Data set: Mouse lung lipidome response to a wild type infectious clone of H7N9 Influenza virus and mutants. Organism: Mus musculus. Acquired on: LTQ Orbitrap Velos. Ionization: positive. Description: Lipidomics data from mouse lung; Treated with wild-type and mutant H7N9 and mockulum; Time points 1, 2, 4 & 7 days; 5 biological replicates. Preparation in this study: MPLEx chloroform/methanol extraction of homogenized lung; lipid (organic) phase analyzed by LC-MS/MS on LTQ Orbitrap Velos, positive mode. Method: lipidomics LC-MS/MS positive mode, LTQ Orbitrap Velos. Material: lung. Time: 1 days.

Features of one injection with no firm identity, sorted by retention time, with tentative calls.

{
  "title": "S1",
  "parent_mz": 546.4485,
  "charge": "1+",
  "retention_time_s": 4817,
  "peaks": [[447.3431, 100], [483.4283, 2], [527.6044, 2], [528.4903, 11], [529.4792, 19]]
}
Ion formula probably C34H60NO4+. Estimated probability 0.60.
Peak formulas, by exact mass: 447.3431 = C28H47O4+ loss of C6H13N

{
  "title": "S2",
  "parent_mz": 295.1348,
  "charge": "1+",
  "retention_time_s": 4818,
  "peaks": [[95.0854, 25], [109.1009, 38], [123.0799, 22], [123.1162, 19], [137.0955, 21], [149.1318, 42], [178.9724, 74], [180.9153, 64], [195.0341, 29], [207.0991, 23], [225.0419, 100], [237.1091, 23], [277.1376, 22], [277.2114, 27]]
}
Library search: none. Formula: undetermined. Small ions: 149.1318 C11H17+, 137.0955 C9H13O+, 123.1162 C9H15+, 123.0799 C8H11O+, 109.1009 C8H13+, 95.0854 C7H11+.

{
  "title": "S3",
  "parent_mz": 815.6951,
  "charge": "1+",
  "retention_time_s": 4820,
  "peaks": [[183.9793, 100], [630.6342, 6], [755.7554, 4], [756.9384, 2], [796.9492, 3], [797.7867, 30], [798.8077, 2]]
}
Ion formula probably C47H96N2O6P+. A better scan would help confirm this.

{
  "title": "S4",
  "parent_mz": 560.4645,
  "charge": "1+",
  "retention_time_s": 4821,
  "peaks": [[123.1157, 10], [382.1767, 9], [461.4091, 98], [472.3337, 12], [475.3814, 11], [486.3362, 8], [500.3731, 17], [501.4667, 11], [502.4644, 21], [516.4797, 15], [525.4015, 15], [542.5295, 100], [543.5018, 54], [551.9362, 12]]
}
Ion formula probably C35H62NO4+. A better scan would help confirm this. Much of the strong signal is not assigned to this ion.

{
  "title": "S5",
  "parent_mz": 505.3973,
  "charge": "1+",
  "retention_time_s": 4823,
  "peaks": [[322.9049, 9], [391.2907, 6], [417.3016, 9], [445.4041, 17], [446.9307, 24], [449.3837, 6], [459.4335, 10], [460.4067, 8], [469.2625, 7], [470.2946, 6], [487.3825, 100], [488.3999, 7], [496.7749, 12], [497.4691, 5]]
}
Ion formula probably C30H53N2O4+.

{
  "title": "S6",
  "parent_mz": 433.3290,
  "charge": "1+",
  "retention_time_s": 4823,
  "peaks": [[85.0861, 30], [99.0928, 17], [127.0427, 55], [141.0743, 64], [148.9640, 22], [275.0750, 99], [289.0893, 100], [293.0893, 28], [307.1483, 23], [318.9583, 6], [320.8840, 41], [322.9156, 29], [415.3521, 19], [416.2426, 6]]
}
Ion formula probably C27H45O4+. Another ion of the same compound would help confirm this. Much of the strong signal is not assigned to this ion.

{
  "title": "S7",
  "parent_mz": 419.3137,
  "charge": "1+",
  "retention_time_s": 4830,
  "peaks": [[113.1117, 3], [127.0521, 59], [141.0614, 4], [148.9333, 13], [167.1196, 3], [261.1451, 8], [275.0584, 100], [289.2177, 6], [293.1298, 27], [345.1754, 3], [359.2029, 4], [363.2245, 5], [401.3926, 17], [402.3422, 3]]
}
Ion formula probably C26H43O4+. A better scan would help confirm this. Much of the strong signal is not assigned to this ion.

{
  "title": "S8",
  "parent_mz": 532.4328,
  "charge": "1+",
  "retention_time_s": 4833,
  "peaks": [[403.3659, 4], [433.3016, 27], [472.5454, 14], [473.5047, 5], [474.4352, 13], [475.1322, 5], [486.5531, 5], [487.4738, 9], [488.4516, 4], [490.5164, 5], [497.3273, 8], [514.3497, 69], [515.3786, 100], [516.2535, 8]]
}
Ion formula probably C33H58NO4+. A better scan would help confirm this. Much of the strong signal is not assigned to this ion.

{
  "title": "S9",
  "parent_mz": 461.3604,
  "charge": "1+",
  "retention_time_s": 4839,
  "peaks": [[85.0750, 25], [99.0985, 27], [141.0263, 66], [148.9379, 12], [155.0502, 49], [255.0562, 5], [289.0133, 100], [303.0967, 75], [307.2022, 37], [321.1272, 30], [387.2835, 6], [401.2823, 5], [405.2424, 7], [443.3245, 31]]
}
Composition C29H49O4+; not identified further. A better scan would help confirm this. Much of the strong signal is not assigned to this ion.

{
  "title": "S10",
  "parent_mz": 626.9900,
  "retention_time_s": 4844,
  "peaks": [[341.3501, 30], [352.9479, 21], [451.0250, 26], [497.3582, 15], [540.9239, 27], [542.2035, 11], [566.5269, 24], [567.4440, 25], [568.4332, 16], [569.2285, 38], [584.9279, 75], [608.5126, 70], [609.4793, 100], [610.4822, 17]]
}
Reads as inorganic or metal-containing ion. A better scan would help confirm this. Estimated probability 0.78.

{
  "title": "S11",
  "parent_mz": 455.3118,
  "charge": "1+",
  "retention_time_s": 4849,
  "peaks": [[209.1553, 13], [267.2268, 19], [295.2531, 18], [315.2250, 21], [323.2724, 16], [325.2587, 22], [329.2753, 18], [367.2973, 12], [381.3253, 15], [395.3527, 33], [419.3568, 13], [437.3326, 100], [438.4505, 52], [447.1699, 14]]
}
Ion formula probably C27H44NaO4+. A better scan would help confirm this.

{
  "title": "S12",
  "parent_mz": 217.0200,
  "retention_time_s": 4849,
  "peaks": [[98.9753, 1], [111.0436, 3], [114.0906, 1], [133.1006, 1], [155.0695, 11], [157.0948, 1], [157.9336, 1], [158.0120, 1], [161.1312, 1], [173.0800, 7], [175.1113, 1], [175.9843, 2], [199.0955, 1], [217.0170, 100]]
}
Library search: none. Formula: undetermined.

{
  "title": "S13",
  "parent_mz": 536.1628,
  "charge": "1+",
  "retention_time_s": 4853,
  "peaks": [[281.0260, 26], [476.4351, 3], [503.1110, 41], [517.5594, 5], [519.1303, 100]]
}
Reads as siloxane background ion. A better scan would help confirm this. Estimated probability 0.93.

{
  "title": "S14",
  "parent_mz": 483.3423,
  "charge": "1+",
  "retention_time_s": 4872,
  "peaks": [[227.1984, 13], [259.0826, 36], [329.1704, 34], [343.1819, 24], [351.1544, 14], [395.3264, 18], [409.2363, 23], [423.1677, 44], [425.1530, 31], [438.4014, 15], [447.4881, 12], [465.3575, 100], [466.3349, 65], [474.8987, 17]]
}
Ion formula probably C29H48NaO4+. Another ion of the same compound would help confirm this.

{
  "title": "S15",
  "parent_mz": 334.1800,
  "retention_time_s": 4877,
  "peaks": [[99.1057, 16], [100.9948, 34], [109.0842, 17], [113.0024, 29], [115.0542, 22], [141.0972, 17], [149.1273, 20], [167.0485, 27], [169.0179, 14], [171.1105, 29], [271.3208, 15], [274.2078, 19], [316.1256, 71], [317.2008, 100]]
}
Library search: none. Formula: undetermined. Small ions: 149.1273 C6H17N2O2+, 115.0542 C9H7+.
